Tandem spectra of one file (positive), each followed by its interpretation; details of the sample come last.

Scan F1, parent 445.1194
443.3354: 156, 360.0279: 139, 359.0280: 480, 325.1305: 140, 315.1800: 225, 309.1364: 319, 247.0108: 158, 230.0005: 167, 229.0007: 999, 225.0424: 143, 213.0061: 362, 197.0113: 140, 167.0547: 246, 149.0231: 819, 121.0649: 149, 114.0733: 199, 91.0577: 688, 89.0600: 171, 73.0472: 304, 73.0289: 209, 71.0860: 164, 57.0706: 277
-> Fragments with one fitting formula: 121.0649 C8H9O+, 89.0600 C4H9O2+, 73.0289 C3H5O2+, 71.0860 C5H11+, 57.0706 C4H9+. Commonly read as 89.0600 (polyethylene glycol unit), though other structures fit. No formula scored well. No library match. Eluted at 246 s.

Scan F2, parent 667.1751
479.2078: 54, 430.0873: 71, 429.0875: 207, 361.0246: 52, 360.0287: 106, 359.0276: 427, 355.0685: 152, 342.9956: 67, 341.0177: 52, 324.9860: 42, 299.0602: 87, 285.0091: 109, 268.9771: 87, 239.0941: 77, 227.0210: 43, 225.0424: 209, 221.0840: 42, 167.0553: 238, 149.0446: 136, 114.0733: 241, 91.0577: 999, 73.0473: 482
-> Likely siloxane background ion. Eluted at 245 s.

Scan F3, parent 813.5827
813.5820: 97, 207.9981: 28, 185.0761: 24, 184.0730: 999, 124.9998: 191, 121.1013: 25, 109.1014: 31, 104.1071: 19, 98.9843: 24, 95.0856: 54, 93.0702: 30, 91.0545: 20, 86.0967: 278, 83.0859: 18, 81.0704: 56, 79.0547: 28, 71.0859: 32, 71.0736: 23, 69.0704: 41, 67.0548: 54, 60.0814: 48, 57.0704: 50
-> Fragments with one fitting formula: 95.0856 C7H11+, 86.0967 C5H12N+, 81.0704 C6H9+, 67.0548 C5H7+. No formula scored well. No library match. Eluted at 246 s.

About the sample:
MS platform: Q Exactive Plus
Preparation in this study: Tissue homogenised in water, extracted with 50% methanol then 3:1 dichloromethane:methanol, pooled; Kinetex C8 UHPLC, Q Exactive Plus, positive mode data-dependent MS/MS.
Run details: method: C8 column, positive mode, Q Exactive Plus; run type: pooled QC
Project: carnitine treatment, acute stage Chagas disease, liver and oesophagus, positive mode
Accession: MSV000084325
